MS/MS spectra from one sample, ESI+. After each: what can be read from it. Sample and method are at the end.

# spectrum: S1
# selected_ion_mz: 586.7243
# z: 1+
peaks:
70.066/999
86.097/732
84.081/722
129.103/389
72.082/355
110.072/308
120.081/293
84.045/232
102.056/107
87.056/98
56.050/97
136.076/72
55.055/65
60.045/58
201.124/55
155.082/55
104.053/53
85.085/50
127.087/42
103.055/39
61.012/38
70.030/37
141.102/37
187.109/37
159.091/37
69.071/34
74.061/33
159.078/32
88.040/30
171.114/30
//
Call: By mass alone: 155.082 C7H11N2O2+, 136.076 C8H10NO+, 129.103 C6H13N2O+, 120.081 C8H10N+, 110.072 C5H8N3+, 102.056 C4H8NO2+, 87.056 C3H7N2O+, 86.097 C5H12N+, 84.081 C5H10N+, 84.045 C4H6NO+, 72.082 C4H10N+, 70.066 C4H8N+, 60.045 C2H6NO+, 56.050 C3H6N+, 55.055 C4H7+. Possible markers: 120.081 (phenylalanine immonium), 110.072 (histidine immonium), 84.081 (lysine or pipecolate immonium). Observed at 2.3 min.

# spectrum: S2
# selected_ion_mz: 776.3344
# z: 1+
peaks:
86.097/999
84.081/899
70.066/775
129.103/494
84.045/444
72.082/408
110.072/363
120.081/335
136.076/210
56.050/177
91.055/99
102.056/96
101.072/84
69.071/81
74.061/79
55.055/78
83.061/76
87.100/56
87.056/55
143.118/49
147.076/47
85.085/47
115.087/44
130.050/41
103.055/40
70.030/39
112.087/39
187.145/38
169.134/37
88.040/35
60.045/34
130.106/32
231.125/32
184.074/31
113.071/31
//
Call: By mass alone: 136.076 C8H10NO+, 129.103 C6H13N2O+, 120.081 C8H10N+, 110.072 C5H8N3+, 102.056 C4H8NO2+, 101.072 C4H9N2O+, 91.055 C7H7+, 87.056 C3H7N2O+, 86.097 C5H12N+, 84.081 C5H10N+, 84.045 C4H6NO+, 83.061 C4H7N2+, 74.061 C3H8NO+, 72.082 C4H10N+, 70.066 C4H8N+, 69.071 C5H9+, 56.050 C3H6N+, 55.055 C4H7+. Possible markers: 136.076 (tyrosine immonium), 120.081 (phenylalanine immonium), 110.072 (histidine immonium). Observed at 2.6 min.

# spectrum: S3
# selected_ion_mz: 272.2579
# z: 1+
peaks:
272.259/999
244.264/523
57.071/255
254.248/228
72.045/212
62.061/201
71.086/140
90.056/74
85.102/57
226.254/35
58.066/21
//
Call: C16H34NO2+; most likely C16H33NO2 as [M+H]+. No structure assigned. Observed at 3.1 min.
Fragment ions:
57.071 C4H9+
62.061 C2H8NO+
71.086 C5H11+
72.045 C3H6NO+
85.102 C6H13+ loss of C10H21NO2
90.056 C3H8NO2+ loss of C13H26
226.254 C15H32N+ loss of CH2O2
244.264 C15H34NO+ loss of CO
272.259 C16H34NO2+ precursor

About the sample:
Sample origin: Mus musculus
Instrument: Q Exactive Plus
This injection: treatment: influenza A virus infection; latitude and longitude as deposited: 35.19 N, 97.44 W; method: C8 reverse phase, positive polarity, ddMS2, Q Exactive Plus; health: influenza; material: lung tissue; extract: methanol-water then dichloromethane-methanol
Data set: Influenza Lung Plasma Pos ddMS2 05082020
